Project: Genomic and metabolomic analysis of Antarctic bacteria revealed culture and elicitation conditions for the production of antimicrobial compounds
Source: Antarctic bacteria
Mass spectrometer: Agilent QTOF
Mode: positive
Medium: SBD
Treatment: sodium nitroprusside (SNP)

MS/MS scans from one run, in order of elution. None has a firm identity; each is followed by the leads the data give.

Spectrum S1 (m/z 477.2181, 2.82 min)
55.0555 (100, C4H7+), 57.0707 (62, C4H9+), 58.0607 (23), 69.0687 (25, C5H9+), 73.0630 (21, C4H9O+), 85.1002 (27, C6H13+), 91.0445 (26), 95.0836 (15), 167.0588 (29), 170.9967 (23), 194.0771 (21), 233.0943 (23), 265.1231 (14, C18H17O2+), 368.1721 (22)
-> C27H34NaO6+; most likely C27H34O6 as [M+Na]+. No structure assigned. Class: Benzene and substituted derivatives. A better scan would help confirm this. Confidence 0.82.
Chance of each structure for C27H34O6 [M+Na]+: CC(C)C(=O)OCC(C)(C)C(OC(=O)c1ccccc1C(=O)OCc1ccccc1)C(C)C: 0.44 | CCCC(=O)OCC(C)(C)C(OC(=O)c1ccccc1C(=O)OCc1ccccc1)C(C)C: 0.07 | something else: 0.49

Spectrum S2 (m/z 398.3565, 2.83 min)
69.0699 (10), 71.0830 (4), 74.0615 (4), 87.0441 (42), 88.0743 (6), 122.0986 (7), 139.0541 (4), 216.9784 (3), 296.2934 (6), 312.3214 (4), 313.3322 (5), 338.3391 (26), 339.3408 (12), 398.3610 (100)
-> Low-mass fragments fit 88.0743 C4H10NO+, 87.0441 C4H7O2+, 69.0699 C5H9+. Formula: undetermined. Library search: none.

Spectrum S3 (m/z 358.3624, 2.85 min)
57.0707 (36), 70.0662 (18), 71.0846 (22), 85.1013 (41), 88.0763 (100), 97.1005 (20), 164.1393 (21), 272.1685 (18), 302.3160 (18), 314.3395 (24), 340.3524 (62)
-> Neutral losses: H2O to 340.3524. Low-mass fragments fit 97.1005 C7H13+, 88.0763 C4H10NO+, 85.1013 C6H13+, 71.0846 C5H11+, 70.0662 C4H8N+, 57.0707 C4H9+. Often a marker: 70.0662 (proline immonium); isomers are possible. Formula: undetermined. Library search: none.

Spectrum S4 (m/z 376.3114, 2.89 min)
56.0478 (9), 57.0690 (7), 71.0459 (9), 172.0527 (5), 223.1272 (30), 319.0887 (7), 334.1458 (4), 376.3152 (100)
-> Low-mass fragments fit 57.0690 C4H9+, 56.0478 C3H6N+. Formula: undetermined. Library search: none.

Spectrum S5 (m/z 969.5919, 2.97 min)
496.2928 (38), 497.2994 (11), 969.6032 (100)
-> Ion formula probably C56H88N2NaO6P2+. Another ion of the same compound would help confirm this. Confidence 0.71.

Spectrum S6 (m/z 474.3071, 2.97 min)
57.0697 (58, C4H9+), 58.0712 (12), 105.0685 (12, C8H9+), 250.0631 (100), 251.0659 (11), 306.1236 (99, C16H21NO3P+), 307.1284 (18), 308.1274 (5), 362.1855 (21, C20H29NO3P+), 363.1906 (13)
-> C28H45NO3P+; most likely C28H44NO3P as [M+H]+. No structure assigned. Class: Benzene and substituted derivatives. Confidence 0.76.
Chance of each structure for C28H44NO3P [M+H]+: CC(C)(C)c1ccc(OP(N)(=O)Oc2ccc(C(C)(C)C)cc2C(C)(C)C)c(C(C)(C)C)c1 (in silico): 0.18 | something else: 0.82

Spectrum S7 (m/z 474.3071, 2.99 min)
250.0598 (8, C12H13NO3P+), 306.1177 (8), 362.1855 (100, C20H29NO3P+), 363.1891 (24), 418.2491 (64, C24H37NO3P+ (loss of C4H8)), 419.2540 (24), 420.2520 (6), 474.3088 (7, precursor)
-> Ion formula probably C28H45NO3P+. Confidence 0.53.
Chance of each structure for C28H44NO3P [M+H]+: CC(C)(C)c1ccc(OP(N)(=O)Oc2ccc(C(C)(C)C)cc2C(C)(C)C)c(C(C)(C)C)c1 (in silico): 0.13 | something else: 0.87

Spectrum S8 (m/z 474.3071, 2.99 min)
57.0698 (49, C4H9+), 147.1170 (4, C11H15+), 156.0219 (9), 250.0616 (100, C12H13NO3P+), 251.0741 (11), 252.0672 (11), 306.1253 (45, C16H21NO3P+), 307.1248 (18), 362.1846 (22, C20H29NO3P+), 363.1814 (6)
-> C28H45NO3P+; most likely C28H44NO3P as [M+H]+. No structure assigned. Class: Benzene and substituted derivatives. Confidence 0.75.
Chance of each structure for C28H44NO3P [M+H]+: CC(C)(C)c1ccc(OP(N)(=O)Oc2ccc(C(C)(C)C)cc2C(C)(C)C)c(C(C)(C)C)c1 (in silico): 0.18 | something else: 0.82

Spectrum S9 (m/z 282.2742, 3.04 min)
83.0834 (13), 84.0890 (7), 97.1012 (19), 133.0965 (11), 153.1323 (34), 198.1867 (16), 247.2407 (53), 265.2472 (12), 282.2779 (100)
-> Neutral losses: NH3 to 265.2472. Formula: undetermined. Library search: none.

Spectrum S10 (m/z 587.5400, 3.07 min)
163.1092 (1, C9H16NaO+), 197.1235 (1, C8H18N2NaO2+), 284.2925 (2, C18H38NO+), 374.2013 (1), 584.6382 (1), 587.5479 (100, precursor)
-> Tentatively N-[2-(hexadecanoylamino)ethyl]octadecanamide, CCCCCCCCCCCCCCCCCC(=O)NCCNC(=O)CCCCCCCCCCCCCCC or a related isomer (C36H72N2O2, [M+Na]+). Another ion of the same compound would help confirm this. Confidence 0.60.

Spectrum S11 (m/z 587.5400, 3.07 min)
69.0722 (2), 72.0430 (3, C3H6NO+), 82.0635 (4), 197.1180 (3), 249.1729 (1), 308.2811 (2), 315.2802 (1), 318.2382 (1, C18H33NNaO2+), 324.3269 (3, C21H42NO+), 326.3035 (1, C20H40NO2+), 572.5804 (2), 575.1454 (1), 587.5473 (100, precursor)
-> Ion formula probably C36H72N2NaO2+. Another ion of the same compound would help confirm this. Confidence 0.63.

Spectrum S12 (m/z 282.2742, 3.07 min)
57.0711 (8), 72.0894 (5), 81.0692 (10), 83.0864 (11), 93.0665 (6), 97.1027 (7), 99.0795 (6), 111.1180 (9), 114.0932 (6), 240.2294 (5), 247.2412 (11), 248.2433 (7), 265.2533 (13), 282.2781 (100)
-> Neutral losses: C3H6 to 240.2294. Low-mass fragments fit 57.0711 C4H9+. Formula: undetermined. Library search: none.

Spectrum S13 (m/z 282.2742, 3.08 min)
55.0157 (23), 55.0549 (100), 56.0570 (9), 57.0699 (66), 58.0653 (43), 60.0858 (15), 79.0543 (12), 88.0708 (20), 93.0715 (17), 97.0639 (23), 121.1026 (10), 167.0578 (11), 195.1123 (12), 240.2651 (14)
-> Neutral losses: C2H2O to 240.2651. Low-mass fragments fit 79.0543 C6H7+, 58.0653 C3H8N+, 57.0699 C4H9+, 55.0549 C4H7+. Formula: undetermined. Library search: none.

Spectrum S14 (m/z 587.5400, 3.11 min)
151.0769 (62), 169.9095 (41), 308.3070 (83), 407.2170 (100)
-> The ion is C36H72N2NaO2+. Another ion of the same compound would help confirm this.

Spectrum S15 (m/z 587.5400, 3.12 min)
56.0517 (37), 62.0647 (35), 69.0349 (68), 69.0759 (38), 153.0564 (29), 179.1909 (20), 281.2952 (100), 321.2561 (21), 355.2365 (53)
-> The ion is C36H72N2NaO2+. Another ion of the same compound would help confirm this.

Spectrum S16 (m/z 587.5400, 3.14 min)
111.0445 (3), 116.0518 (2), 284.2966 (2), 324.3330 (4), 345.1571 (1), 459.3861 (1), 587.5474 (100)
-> The ion is C36H72N2NaO2+. Another ion of the same compound would help confirm this.

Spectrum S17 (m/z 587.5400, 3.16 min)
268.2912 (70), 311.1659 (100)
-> The ion is C36H72N2NaO2+. Another ion of the same compound would help confirm this.

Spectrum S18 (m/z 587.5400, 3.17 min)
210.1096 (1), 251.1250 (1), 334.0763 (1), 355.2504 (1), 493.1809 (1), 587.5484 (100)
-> The ion is C36H72N2NaO2+. Another ion of the same compound would help confirm this.

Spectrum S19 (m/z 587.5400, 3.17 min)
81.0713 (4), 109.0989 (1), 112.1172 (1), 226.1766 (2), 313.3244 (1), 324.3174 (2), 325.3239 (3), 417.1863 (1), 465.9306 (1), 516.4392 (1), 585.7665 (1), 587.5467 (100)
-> The ion is C36H72N2NaO2+. Another ion of the same compound would help confirm this.

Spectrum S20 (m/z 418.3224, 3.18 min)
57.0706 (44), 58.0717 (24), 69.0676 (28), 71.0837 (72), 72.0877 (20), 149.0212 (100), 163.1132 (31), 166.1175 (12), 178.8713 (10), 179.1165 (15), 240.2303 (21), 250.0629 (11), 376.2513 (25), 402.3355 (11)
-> Low-mass fragments fit 71.0837 C5H11+, 57.0706 C4H9+. Formula: undetermined. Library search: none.

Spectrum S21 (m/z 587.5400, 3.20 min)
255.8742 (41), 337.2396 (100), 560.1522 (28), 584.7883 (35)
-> The ion is C36H72N2NaO2+. Another ion of the same compound would help confirm this.

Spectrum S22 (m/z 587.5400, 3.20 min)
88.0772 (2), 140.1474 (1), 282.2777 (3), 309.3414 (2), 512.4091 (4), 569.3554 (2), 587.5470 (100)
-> The ion is C36H72N2NaO2+. Another ion of the same compound would help confirm this.

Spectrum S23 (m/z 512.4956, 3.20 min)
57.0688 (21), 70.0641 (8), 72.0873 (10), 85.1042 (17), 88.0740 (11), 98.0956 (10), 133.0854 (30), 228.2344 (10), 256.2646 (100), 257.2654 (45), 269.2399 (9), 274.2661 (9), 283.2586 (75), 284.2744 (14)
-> Low-mass fragments fit 98.0956 C6H12N+, 88.0740 C4H10NO+, 70.0641 C4H8N+, 57.0688 C4H9+. Formula: undetermined. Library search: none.

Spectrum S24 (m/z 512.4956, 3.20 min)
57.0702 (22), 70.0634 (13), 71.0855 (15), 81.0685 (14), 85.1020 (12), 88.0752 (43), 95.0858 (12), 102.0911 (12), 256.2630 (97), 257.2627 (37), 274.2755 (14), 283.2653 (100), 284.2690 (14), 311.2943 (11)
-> Low-mass fragments fit 95.0858 C7H11+, 88.0752 C4H10NO+, 85.1020 C6H13+, 71.0855 C5H11+, 70.0634 C4H8N+, 57.0702 C4H9+. Formula: undetermined. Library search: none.

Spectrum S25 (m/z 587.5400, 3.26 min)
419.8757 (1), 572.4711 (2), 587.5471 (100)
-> The ion is C36H72N2NaO2+. Another ion of the same compound would help confirm this.

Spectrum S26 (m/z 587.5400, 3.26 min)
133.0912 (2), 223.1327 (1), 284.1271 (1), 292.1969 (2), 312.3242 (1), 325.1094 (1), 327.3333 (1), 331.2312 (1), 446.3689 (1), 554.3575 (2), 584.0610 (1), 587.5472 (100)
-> The ion is C36H72N2NaO2+. Another ion of the same compound would help confirm this.

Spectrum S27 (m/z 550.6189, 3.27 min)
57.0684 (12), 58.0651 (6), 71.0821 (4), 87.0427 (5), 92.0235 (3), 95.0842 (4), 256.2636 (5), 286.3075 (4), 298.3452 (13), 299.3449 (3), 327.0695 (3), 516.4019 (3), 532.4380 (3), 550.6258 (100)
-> Low-mass fragments fit 87.0427 C4H7O2+, 58.0651 C3H8N+, 57.0684 C4H9+. Formula: undetermined. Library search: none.

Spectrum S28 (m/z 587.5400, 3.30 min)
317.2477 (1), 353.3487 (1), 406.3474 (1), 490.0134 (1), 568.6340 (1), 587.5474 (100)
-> The ion is C36H72N2NaO2+. Another ion of the same compound would help confirm this.

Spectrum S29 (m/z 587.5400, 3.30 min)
87.0454 (2, C4H7O2+), 327.3334 (1, C20H43N2O+), 354.3333 (1, C22H44NO2+), 587.5452 (100, precursor)
-> Tentatively N-[2-(hexadecanoylamino)ethyl]octadecanamide, CCCCCCCCCCCCCCCCCC(=O)NCCNC(=O)CCCCCCCCCCCCCCC or a related isomer (C36H72N2O2, [M+Na]+). Another ion of the same compound would help confirm this. Confidence 0.55.
